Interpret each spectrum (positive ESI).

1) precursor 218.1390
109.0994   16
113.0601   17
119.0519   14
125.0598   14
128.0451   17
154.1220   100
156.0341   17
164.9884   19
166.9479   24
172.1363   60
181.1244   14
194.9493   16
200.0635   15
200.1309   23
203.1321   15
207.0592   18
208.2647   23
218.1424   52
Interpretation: Ion formula C10H20NO4+; adduct and structure open. Eluted at 2.1 min.

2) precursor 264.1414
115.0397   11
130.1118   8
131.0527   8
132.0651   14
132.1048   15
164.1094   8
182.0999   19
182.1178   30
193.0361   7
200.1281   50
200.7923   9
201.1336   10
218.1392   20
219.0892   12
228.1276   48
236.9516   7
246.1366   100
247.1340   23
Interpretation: No confident match or formula. Eluted at 0.6 min.

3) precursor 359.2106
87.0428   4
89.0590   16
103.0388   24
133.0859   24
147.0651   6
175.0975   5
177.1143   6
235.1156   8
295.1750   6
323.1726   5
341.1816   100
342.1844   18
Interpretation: Reads as magnesium adduct ion (MgC17H35O4S+). Estimated probability 0.81. Eluted at 2.5 min.

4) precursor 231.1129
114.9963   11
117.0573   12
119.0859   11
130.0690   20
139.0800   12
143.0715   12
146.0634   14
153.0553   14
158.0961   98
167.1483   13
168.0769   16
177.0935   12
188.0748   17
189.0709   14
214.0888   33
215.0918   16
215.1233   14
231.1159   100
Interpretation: Low-mass fragments fit 158.0961 C11H12N+, 119.0859 C9H11+. Eluted at 2.3 min.

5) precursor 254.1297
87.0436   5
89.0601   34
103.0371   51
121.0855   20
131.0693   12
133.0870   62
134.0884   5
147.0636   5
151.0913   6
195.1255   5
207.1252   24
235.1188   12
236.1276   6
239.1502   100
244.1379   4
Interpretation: No annotation. Eluted at 2.1 min.

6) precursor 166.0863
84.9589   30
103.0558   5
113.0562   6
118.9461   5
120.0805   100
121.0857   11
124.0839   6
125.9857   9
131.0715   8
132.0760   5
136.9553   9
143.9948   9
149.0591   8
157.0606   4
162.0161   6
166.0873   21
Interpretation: Phenylalanine, NC(Cc1ccccc1)C(=O)O; C9H11NO2, [M+H]+. No standard was run. Likely class: Carboxylic acids and derivatives. A better scan would help confirm this. Estimated probability 0.90. Eluted at 0.8 min.
Peaks: m/z 166.0873 C9H12NO2+ precursor; m/z 149.0591 C9H9O2+ (NH3 lost); m/z 120.0805 C8H10N+ phenylalanine immonium
Possible structures for C9H11NO2 [M+H]+ (probability): Phenylalanine, NC(Cc1ccccc1)C(=O)O 90%; something else 10%

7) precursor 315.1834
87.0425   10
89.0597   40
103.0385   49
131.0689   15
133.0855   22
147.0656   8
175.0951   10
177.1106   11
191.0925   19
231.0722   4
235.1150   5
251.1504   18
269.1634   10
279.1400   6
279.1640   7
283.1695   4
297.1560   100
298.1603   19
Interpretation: Reads as magnesium adduct ion (MgC15H31O3S+). Estimated probability 0.50. Eluted at 2.3 min.

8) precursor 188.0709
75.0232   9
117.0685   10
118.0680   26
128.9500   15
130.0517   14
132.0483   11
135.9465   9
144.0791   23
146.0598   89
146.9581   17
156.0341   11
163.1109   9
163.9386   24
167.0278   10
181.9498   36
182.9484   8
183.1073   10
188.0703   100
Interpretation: Ion formula C11H10NO2+; adduct and structure open. Eluted at 1.8 min.

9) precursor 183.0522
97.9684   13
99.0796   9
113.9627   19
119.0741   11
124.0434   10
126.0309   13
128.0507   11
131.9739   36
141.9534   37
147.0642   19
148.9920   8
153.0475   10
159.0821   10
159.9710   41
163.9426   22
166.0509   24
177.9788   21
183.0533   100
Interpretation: Not annotated. Eluted at 0.6 min.

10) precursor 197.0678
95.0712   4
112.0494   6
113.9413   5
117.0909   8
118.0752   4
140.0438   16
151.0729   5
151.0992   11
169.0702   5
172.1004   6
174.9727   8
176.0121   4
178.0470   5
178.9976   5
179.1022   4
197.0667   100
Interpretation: Ion formula C7H9N4O3+; adduct and structure open. A better scan would help confirm this. Eluted at 1.9 min.

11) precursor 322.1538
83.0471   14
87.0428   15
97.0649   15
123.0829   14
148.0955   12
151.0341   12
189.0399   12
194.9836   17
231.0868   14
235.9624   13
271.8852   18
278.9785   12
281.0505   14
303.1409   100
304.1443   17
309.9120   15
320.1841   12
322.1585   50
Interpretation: Best ion formula, uncertain: C19H20N3O2+. A better scan would help confirm this. Eluted at 2.2 min.

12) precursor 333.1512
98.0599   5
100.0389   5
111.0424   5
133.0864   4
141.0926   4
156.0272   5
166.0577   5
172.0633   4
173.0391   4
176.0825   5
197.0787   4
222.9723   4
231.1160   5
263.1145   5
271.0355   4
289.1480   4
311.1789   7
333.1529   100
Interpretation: Ion formula C13H26NaO8+; adduct and structure open. Another ion of the same compound would help confirm this. Eluted at 2.5 min.

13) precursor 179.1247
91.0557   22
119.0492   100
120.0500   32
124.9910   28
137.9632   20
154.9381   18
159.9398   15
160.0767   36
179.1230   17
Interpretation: Ion formula C11H16NO+; adduct and structure open. What was isolated is the M+1 isotope of that ion. Eluted at 1.8 min.

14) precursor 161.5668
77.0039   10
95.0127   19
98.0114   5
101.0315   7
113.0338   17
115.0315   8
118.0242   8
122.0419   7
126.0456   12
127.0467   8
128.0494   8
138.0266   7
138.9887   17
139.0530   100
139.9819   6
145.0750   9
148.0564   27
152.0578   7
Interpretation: Not annotated. Eluted at 2.3 min.

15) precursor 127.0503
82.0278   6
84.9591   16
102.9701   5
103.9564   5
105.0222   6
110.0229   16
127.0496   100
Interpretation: Likely formula C5H6N2O2 ([M+H]+, ion C5H7N2O2+). Eluted at 0.5 min.

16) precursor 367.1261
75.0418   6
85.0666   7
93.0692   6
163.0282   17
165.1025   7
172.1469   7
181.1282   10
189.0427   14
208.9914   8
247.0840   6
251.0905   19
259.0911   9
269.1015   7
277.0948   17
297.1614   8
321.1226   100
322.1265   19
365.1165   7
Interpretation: Best ion formula, uncertain: C20H19N2O5+. A better scan would help confirm this. Estimated probability 0.69. Eluted at 2.3 min.
Peaks: m/z 321.1226 C19H17N2O3+ (CH2O2 lost); m/z 277.0948 C17H13N2O2+ (C3H6O3 lost); m/z 251.0905 C13H15O5+; m/z 189.0427 C10H7NO3+•; m/z 165.1025 C9H13N2O+; m/z 93.0692 C7H9+

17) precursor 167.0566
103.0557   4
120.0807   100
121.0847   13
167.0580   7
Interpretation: Best ion formula, uncertain: C6H7N4O2+. This spectrum alone may not be enough to confirm it. Much of the strong signal is not assigned to this ion. Eluted at 0.9 min.

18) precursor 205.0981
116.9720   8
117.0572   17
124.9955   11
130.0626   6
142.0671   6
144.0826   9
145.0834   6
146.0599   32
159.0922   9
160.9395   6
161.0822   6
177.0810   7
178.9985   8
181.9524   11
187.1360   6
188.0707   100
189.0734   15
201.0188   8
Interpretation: Likely formula C11H12N2O2 ([M+H]+, ion C11H13N2O2+). Estimated probability 0.81. Eluted at 1.8 min.
Peaks: m/z 188.0707 C11H10NO2+ (NH3 lost); m/z 159.0922 C10H11N2+ (CH2O2 lost); m/z 146.0599 C9H8NO+ (C2H5NO lost); m/z 117.0572 C8H7N+•
Possible structures for C11H12N2O2 [M+H]+ (probability): 2-(1H-indol-3-ylmethylamino)acetic acid, O=C(O)CNCc1c[nH]c2ccccc12 18%; Tryptophan, NC(Cc1c[nH]c2ccccc12)C(=O)O 6%; something else 76%

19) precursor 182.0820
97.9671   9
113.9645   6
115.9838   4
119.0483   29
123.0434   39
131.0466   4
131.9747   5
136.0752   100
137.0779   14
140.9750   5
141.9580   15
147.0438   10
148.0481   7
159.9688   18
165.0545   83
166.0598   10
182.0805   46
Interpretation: Neutral losses: NH3 to 165.0545, CH2O2 to 136.0752. Formula candidates: C9H12NO3+ (49% of fragment height). If right, neutral C9H11NO3, [M+H]+. If C9H12NO3+: fragment formulas: 165.0545 C9H9O3+, 147.0438 C9H7O2+, 136.0752 C8H10NO+, 123.0434 C7H7O2+, 119.0483 C8H7O+. Eluted at 0.5 min.

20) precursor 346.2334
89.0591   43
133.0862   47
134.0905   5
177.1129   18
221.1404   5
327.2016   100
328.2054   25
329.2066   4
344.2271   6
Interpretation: [M+NH4]+ of C14H30O8; best candidate, uncertain: heptaethylene glycol, OCCOCCOCCOCCOCCOCCOCCO. What was isolated is the M+2 isotope of that ion. Estimated probability 0.51. Eluted at 2.4 min.

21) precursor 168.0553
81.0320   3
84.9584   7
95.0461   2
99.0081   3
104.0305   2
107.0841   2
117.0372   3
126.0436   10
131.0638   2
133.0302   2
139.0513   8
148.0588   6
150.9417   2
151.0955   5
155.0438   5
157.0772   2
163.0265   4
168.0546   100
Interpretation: Neutral losses: C2H2O to 126.0436. Low-mass fragments fit 99.0081 C4H3O3+. Eluted at 2.3 min.

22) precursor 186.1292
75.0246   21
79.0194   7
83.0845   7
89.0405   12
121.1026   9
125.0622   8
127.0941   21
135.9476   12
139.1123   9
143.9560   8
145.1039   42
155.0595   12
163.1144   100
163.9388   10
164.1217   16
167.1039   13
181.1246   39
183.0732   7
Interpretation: Low-mass fragments fit 83.0845 C6H11+. Eluted at 2.5 min.

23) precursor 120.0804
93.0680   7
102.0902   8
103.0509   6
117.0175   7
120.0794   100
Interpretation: Best ion formula, uncertain: C8H10N+. A better scan would help confirm this. Eluted at 0.8 min.

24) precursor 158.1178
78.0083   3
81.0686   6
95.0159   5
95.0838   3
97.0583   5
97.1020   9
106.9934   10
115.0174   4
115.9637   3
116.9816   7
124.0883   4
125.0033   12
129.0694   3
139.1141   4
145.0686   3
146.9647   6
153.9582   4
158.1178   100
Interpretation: Best ion formula, uncertain: C8H16NO2+. Eluted at 2.4 min.

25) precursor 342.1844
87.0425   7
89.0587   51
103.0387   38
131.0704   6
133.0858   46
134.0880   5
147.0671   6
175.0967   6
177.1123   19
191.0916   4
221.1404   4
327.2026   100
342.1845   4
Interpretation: Reads as magnesium adduct ion (MgC18H28N3S+). Estimated probability 0.64. Eluted at 2.5 min.

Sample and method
Species: Homo sapiens
Instrument: maXis
Preparation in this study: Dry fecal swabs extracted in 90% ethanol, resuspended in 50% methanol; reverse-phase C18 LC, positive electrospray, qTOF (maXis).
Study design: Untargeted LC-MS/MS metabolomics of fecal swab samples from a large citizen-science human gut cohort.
Material: feces
Extract: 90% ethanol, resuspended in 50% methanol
Clinical group: healthy
Title: AmericanGut3K dataset
Accession: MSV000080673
